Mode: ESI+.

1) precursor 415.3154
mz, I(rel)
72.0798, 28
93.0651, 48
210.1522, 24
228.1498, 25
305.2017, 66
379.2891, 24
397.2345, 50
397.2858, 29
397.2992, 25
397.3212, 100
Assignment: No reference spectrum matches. No confident formula. Low-mass fragments fit 72.0798 C4H10N+. RT = 1016 s

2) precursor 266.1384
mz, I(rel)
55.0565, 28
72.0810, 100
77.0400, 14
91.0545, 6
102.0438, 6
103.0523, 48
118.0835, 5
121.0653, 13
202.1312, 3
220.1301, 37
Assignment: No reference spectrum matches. No confident formula. Low-mass fragments fit 91.0545 C7H7+, 72.0810 C4H10N+. RT = 1013 s

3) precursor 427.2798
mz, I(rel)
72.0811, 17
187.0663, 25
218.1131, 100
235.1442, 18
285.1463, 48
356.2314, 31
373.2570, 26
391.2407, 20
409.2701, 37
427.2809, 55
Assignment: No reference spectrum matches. No confident formula. Losses from the precursor: H2O to 409.2701. Low-mass fragments fit 72.0811 C4H10N+. RT = 1009 s

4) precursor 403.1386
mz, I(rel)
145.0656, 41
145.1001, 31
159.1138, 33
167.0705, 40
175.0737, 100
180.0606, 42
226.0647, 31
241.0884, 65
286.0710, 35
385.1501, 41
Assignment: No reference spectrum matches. No confident formula. Losses from the precursor: C6H10O5 to 241.0884. RT = 1019 s

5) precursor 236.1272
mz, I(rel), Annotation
77.0402, 4, 
91.0522, 7, 
93.0711, 7, C7H9+
103.0562, 26, 
120.0817, 100, C8H10N+
148.0679, 6, 
155.0843, 3, 
162.0870, 12, 
164.0695, 12, 
203.8658, 13, 
Assignment: Tentative composition C13H18NO3+. The call may need more than this one scan. RT = 1012 s.
Possible structures for C13H17NO3 [M+H]+ (probability): 2-(2-methylpropanoylamino)-3-phenylpropanoic acid, CC(C)C(=O)NC(Cc1ccccc1)C(=O)O: 0.30; none of these: 0.70

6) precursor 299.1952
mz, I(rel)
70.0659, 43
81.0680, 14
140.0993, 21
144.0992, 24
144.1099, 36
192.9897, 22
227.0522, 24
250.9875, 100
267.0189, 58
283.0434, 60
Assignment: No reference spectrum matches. No confident formula. Low-mass fragments fit 70.0659 C4H8N+. Often a marker: 70.0659 (proline immonium); isomers are possible. RT = 1022 s

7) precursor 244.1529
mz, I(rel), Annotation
79.0529, 17, 
81.0720, 27, 
91.0514, 32, 
95.0852, 18, C7H11+
121.0993, 35, 
135.1123, 40, 
145.1015, 66, C11H13+ (CH9NO4 lost)
163.1110, 72, C11H15O+ (CH7NO3 lost)
181.1159, 30, 
209.1161, 100, C12H17O3+ (H2O + NH3 lost)
Assignment: Tentative composition C12H22NO4+. RT = 1007 s

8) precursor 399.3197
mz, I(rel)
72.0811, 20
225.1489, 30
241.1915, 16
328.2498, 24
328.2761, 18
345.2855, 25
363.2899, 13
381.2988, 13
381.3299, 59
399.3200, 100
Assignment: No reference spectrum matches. No confident formula. Low-mass fragments fit 72.0811 C4H10N+. RT = 1010 s

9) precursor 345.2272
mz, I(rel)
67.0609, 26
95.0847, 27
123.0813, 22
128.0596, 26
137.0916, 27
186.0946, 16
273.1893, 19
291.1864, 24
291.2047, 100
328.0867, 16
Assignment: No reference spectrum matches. No confident formula. Low-mass fragments fit 123.0813 C8H11O+. RT = 1035 s

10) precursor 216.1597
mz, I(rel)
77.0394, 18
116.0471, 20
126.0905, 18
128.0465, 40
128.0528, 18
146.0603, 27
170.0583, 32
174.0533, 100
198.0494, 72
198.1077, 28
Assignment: Tentative composition C11H22NO3+. Much of the strong signal is not assigned to this ion. RT = 1015 s

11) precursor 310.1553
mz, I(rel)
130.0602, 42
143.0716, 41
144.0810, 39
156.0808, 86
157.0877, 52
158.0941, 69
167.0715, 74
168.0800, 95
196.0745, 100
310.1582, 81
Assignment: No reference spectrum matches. No confident formula. Low-mass fragments fit 156.0808 C11H10N+, 144.0810 C10H10N+. RT = 1032 s

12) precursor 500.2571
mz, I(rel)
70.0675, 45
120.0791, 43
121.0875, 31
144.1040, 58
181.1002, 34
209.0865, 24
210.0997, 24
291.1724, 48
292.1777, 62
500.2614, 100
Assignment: Likely formula C26H34N4O6 ([M+H]+, ion C26H35N4O6+). The selected precursor is its M+1 isotope peak. RT = 1023 s

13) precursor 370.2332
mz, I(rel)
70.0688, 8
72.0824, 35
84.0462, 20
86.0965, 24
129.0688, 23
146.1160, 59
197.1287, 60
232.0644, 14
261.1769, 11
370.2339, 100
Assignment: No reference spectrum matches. No confident formula. Low-mass fragments fit 86.0965 C5H12N+. Often a marker: 86.0965 (leucine or isoleucine immonium); isomers are possible. RT = 1016 s

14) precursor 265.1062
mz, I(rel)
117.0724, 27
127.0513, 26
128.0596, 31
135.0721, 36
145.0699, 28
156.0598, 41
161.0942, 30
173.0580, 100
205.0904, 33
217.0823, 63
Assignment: Tentative composition C14H17O5+. Much of the strong signal is not assigned to this ion. RT = 1033 s

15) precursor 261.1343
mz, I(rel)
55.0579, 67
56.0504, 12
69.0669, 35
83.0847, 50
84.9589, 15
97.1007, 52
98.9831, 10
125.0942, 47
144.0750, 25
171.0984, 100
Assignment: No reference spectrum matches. No confident formula. Low-mass fragments fit 97.1007 C7H13+, 83.0847 C6H11+, 56.0504 C3H6N+. RT = 1024 s

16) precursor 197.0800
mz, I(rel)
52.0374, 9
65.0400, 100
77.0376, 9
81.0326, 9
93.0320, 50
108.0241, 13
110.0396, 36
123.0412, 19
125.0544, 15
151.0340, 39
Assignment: Tentative composition C10H13O4+. The call may need more than this one scan. RT = 1024 s

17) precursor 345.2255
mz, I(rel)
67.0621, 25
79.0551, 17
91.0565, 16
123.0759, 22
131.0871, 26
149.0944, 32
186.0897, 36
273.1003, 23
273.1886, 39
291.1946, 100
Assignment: Likely formula C18H32O6 ([M+H]+, ion C18H33O6+). Much of the strong signal is not assigned to this ion. RT = 1009 s

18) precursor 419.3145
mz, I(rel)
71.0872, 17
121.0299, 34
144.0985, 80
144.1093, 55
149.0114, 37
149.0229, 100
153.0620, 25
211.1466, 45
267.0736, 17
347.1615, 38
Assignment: Tentative composition C26H43O4+. RT = 1022 s

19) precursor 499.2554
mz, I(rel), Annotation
70.0662, 22, C4H8N+
103.0560, 3, 
120.0807, 23, C8H10N+
144.1013, 100, C7H14NO2+
181.0985, 10, C9H13N2O2+
209.0895, 9, 
217.1258, 3, 
291.1700, 71, C16H23N2O3+
328.1620, 3, 
499.2600, 12, C26H35N4O6+ precursor
Assignment: Likely formula C26H34N4O6 ([M+H]+, ion C26H35N4O6+). RT = 1027 s.
Possible structures for C26H34N4O6 [M+H]+ (probability): CCOC(=O)C1CCCN1C(=O)C(Cc1ccccc1)NC(=O)C1CCCN1C(=O)C1CCC(=O)N1 (in silico): 0.13; none of these: 0.87

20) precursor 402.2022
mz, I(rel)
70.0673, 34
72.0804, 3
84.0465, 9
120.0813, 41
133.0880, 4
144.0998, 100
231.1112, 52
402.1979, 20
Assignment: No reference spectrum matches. No confident formula. Low-mass fragments fit 120.0813 C8H10N+. Often a marker: 120.0813 (phenylalanine immonium); isomers are possible. RT = 1022 s

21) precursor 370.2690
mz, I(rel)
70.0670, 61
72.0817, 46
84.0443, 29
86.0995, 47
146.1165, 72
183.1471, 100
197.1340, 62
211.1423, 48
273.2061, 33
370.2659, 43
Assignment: The ion is C19H36N3O4+. A better scan would help confirm this. RT = 1014 s

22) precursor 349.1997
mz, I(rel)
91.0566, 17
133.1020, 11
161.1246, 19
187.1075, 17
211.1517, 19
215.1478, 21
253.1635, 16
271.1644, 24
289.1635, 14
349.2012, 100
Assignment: Likely formula C20H28O5 ([M+H]+, ion C20H29O5+). RT = 1007 s

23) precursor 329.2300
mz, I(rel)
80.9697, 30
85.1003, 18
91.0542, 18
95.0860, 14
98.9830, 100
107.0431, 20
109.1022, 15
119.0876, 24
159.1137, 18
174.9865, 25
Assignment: Tentative composition C18H33O5+. The call may need more than this one scan. RT = 1013 s

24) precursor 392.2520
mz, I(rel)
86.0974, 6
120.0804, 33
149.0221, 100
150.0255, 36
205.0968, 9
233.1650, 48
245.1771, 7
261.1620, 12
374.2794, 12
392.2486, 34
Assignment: The ion is C19H35N3NaO4+. Another ion of the same compound would help confirm this. RT = 1007 s

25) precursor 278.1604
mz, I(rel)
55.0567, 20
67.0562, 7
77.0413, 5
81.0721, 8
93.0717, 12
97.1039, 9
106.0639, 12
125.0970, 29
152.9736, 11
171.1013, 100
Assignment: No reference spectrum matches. Ranked ion formulas (unconfirmed): C12H24NO6+ (37% of fragment height). Low-mass fragments fit 125.0970 C8H13O+. RT = 1023 s

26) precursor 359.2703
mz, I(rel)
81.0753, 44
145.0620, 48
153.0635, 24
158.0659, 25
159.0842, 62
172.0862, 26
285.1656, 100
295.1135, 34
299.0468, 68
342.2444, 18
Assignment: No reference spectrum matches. No confident formula. Losses from the precursor: NH3 to 342.2444. RT = 1026 s

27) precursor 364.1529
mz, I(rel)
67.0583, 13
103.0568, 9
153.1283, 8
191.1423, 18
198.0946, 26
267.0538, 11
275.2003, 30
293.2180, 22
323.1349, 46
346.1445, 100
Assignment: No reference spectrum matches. No confident formula. Losses from the precursor: H2O to 346.1445. Low-mass fragments fit 153.1283 C10H17O+. RT = 1013 s

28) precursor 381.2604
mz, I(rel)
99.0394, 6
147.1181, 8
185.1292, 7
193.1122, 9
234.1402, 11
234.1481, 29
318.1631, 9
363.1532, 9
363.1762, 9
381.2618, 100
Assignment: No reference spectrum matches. No confident formula. Low-mass fragments fit 147.1181 C11H15+. RT = 1012 s

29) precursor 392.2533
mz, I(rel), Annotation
71.0895, 6, 
86.0966, 15, C5H12N+
105.0708, 5, C8H9+
120.0794, 39, 
149.0220, 100, 
150.0165, 10, 
150.0301, 32, C6H4N3O2+
156.8883, 6, 
167.0343, 12, C8H7O4+
245.1859, 29, C12H25N2O3+
Assignment: Tentative composition C21H34N3O4+. The call may need more than this one scan. RT = 1029 s.
Possible structures for C21H33N3O4 [M+H]+ (probability): CC(C)(C)C(=O)Nc1cc(NC(=O)C(C)(C)C)c(O)c(NC(=O)C(C)(C)C)c1 (in silico): 0.11; none of these: 0.89

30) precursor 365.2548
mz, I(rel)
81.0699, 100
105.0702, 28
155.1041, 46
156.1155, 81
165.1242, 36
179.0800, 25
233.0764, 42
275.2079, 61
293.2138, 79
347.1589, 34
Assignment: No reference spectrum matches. No confident formula. Low-mass fragments fit 105.0702 C8H9+, 81.0699 C6H9+. RT = 1021 s

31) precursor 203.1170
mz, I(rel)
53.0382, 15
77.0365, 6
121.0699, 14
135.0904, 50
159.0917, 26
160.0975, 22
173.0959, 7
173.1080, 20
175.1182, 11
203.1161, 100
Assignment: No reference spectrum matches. No confident formula. Losses from the precursor: CH2O to 173.1080. Low-mass fragments fit 160.0975 C7H14NO3+, 159.0917 C10H11N2+, 53.0382 C4H5+. Often a marker: 159.0917 (tryptophan immonium); isomers are possible. RT = 1008 s

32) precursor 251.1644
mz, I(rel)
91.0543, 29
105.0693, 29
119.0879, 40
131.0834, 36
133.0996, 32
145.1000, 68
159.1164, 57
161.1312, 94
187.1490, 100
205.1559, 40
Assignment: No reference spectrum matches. No confident formula. Losses from the precursor: CH2O2 + H2O to 187.1490. Low-mass fragments fit 91.0543 C7H7+. Often a marker: 91.0543 (benzyl or tropylium); isomers are possible. RT = 1034 s

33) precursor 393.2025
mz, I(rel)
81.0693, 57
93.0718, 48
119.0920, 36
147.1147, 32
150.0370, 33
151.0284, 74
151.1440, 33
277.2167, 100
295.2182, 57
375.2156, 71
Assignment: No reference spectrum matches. No confident formula. RT = 1019 s

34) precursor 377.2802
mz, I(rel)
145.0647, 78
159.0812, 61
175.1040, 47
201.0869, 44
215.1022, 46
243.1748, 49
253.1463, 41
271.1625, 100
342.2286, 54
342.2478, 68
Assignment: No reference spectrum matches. No confident formula. RT = 1027 s

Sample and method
Source given for the study: vinegar
Mass spectrometer: Agilent 5977B,  TripleTOF5600
Run details: material: commercial vinegar
Study: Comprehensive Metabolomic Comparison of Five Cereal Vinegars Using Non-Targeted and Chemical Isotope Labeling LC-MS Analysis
